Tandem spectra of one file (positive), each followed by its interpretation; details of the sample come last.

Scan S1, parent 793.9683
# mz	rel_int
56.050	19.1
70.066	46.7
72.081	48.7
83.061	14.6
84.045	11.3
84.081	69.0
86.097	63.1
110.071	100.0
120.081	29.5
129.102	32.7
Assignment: Low-mass fragments fit 120.081 C8H10N+, 110.071 C5H8N3+, 86.097 C5H12N+, 84.081 C5H10N+, 84.045 C4H6NO+, 83.061 C4H7N2+, 72.081 C4H10N+, 70.066 C4H8N+, 56.050 C3H6N+. Retention time: 2.5 min.

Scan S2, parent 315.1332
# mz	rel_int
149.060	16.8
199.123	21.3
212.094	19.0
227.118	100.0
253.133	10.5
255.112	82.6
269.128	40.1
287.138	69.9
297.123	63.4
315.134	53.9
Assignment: [M+H]+ of C17H18N2O4; a weak lead is C=CC1=C(C)C(=O)NC1=Cc1[nH]c(C=O)c(CCC(=O)O)c1C or something close to it. Estimated probability 0.52. Retention time: 2.5 min.
Peaks: 149.060 C9H9O2+ | 199.123 C13H15N2+ | 212.094 C13H12N2O+• | 227.118 C14H15N2O+ loss of C3H4O3 | 253.133 C16H17N2O+ loss of CH2O3 | 255.112 C15H15N2O2+ loss of C2H4O2 | 269.128 C16H17N2O2+ loss of CH2O2 | 287.138 C16H19N2O3+ loss of CO | 297.123 C17H17N2O3+ loss of H2O | 315.134 C17H19N2O4+ precursor
Structure candidates for C17H18N2O4 [M+H]+, most likely first: C=CC1=C(C)C(=O)NC1=Cc1[nH]c(C=O)c(CCC(=O)O)c1C: 0.41 | C=CC1=C(C)C(=Cc2[nH]c(C=O)c(CCC(=O)O)c2C)NC1=O: 0.23 | other: 0.36

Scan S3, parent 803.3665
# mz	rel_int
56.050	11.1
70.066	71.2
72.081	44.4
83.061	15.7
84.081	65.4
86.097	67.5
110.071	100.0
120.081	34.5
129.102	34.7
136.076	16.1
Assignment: Low-mass fragments fit 120.081 C8H10N+, 110.071 C5H8N3+, 86.097 C5H12N+, 84.081 C5H10N+, 83.061 C4H7N2+, 72.081 C4H10N+, 70.066 C4H8N+, 56.050 C3H6N+. Retention time: 2.5 min.

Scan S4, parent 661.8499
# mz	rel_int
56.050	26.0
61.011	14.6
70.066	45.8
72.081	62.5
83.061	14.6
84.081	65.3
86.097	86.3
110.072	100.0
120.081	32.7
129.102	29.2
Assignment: Low-mass fragments fit 120.081 C8H10N+, 110.072 C5H8N3+, 86.097 C5H12N+, 84.081 C5H10N+, 83.061 C4H7N2+, 72.081 C4H10N+, 70.066 C4H8N+, 56.050 C3H6N+. Retention time: 2.5 min.

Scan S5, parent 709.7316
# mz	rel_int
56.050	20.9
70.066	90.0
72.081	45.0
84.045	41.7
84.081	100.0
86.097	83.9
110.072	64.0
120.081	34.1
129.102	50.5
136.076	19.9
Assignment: Low-mass fragments fit 120.081 C8H10N+, 110.072 C5H8N3+, 86.097 C5H12N+, 84.081 C5H10N+, 84.045 C4H6NO+, 72.081 C4H10N+, 70.066 C4H8N+, 56.050 C3H6N+. Ranked ion formulas (unconfirmed): C49H93N2+ (score 0.12, explains 59%). Retention time: 2.4 min.

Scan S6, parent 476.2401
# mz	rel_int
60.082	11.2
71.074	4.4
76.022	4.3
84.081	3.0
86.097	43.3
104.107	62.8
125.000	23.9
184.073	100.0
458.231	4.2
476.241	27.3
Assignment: Ion formula probably C20H40NNaO8P+. This ion alone may not settle the call. Estimated probability 0.52. Retention time: 2.5 min.
Peaks: 60.082 C3H10N+ | 86.097 C5H12N+ | 104.107 C5H14NO+ | 458.231 C20H38NNaO7P+ loss of H2O | 476.241 C20H40NNaO8P+ precursor

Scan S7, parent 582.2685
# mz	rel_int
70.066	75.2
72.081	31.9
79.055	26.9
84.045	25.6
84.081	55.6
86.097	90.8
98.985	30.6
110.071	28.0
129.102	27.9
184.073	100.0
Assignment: Low-mass fragments fit 110.071 C5H8N3+, 86.097 C5H12N+, 84.081 C5H10N+, 84.045 C4H6NO+, 79.055 C6H7+, 72.081 C4H10N+, 70.066 C4H8N+. Retention time: 2.4 min.

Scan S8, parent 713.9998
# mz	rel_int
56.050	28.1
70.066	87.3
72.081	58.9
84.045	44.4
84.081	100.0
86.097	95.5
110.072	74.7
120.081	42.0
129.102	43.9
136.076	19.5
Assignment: Low-mass fragments fit 120.081 C8H10N+, 110.072 C5H8N3+, 86.097 C5H12N+, 84.081 C5H10N+, 84.045 C4H6NO+, 72.081 C4H10N+, 70.066 C4H8N+, 56.050 C3H6N+. Retention time: 2.5 min.

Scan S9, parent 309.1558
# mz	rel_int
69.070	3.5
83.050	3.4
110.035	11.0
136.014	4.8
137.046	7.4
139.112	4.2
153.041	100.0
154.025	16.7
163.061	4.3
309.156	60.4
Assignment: Ranked ion formulas (unconfirmed): C14H21N4O4+ (score 0.63, explains 100%). The first would be C14H20N4O4 as [M+H]+. Assuming C14H21N4O4+: main product ions: 163.061 C7H7N4O+, 154.025 C5H4N3O3+, 153.041 C5H5N4O2+, 139.112 C9H15O+, 137.046 C5H5N4O+, 110.035 C4H4N3O+. Retention time: 2.4 min.

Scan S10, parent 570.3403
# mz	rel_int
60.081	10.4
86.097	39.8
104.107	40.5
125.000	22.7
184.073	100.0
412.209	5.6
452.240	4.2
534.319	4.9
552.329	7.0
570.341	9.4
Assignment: Tentatively the lipid LPC 18:1;O3 (C26H52NO10P, [M+H]+). Estimated probability 0.94. Retention time: 2.4 min.
Peaks: 60.081 C3H10N+ | 86.097 C5H12N+ | 104.107 C5H14NO+ | 125.000 C2H6O4P+ | 184.073 C5H15NO4P+ | 412.209 C17H35NO8P+ | 452.240 C20H39NO8P+ | 534.319 C26H49NO8P+ loss of 2 H2O | 552.329 C26H51NO9P+ loss of H2O | 570.341 C26H53NO10P+ precursor

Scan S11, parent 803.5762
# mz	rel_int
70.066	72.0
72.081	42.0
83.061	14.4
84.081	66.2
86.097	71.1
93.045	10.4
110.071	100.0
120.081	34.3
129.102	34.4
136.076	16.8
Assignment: Low-mass fragments fit 120.081 C8H10N+, 110.071 C5H8N3+, 93.045 C5H5N2+, 86.097 C5H12N+, 84.081 C5H10N+, 83.061 C4H7N2+, 72.081 C4H10N+, 70.066 C4H8N+. Retention time: 2.5 min.

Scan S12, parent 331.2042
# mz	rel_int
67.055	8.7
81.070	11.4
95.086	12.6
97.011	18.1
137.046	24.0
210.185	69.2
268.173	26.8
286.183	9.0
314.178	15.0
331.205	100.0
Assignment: Ion C16H31N2O3S+, likely [M+H]+ of C16H30N2O3S; structure open. Estimated probability 0.83. Retention time: 2.4 min.
Peaks: 67.055 C5H7+ | 81.070 C6H9+ | 95.086 C7H11+ | 97.011 C5H5S+ | 210.185 C13H24NO+ | 268.173 C15H26NOS+ loss of CH5NO2 | 286.183 C15H28NO2S+ loss of CH3NO | 314.178 C16H28NO3S+ loss of NH3 | 331.205 C16H31N2O3S+ precursor

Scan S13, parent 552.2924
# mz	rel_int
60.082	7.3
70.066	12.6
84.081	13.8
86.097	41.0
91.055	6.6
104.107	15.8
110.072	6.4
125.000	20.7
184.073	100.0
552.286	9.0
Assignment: Low-mass fragments fit 104.107 C5H14NO+, 91.055 C7H7+, 86.097 C5H12N+, 84.081 C5H10N+, 70.066 C4H8N+, 60.082 C3H10N+. Ranked ion formulas (unconfirmed): C30H43NNaO7+ (score 0.12, explains 92%). Retention time: 2.5 min.

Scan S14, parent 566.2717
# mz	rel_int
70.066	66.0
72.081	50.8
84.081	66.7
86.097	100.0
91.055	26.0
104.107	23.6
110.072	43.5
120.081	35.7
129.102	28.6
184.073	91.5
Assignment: Ion formula probably C25H45NO11P+. This ion alone may not settle the call. Estimated probability 0.68. Retention time: 2.5 min.
Peaks: 70.066 C4H8N+ | 72.081 C4H10N+ | 84.081 C5H10N+ | 86.097 C5H12N+ | 91.055 C7H7+ | 104.107 C5H14NO+ | 120.081 C8H10N+ | 184.073 C5H15NO4P+

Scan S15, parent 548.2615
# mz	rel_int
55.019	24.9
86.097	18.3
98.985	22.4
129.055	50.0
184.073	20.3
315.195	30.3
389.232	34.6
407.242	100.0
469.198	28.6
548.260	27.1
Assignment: Ion formula probably C25H43NO10P+. Estimated probability 0.75. Retention time: 2.5 min.
Peaks: 55.019 C3H3O+ | 86.097 C5H12N+ | 98.985 H4O4P+ | 129.055 C6H9O3+ | 184.073 C5H15NO4P+ | 407.242 C23H35O6+ | 469.198 C23H34O8P+ loss of C2H9NO2 | 548.260 C25H43NO10P+ precursor

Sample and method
Species: Golden Syrian hamster
Acquired on: Q Exactive Plus
Sample: method: C8 column, positive mode, Q Exactive Plus; health: infected with Leishmania donovani; material: spleen; treatment: no antibiotics
Project: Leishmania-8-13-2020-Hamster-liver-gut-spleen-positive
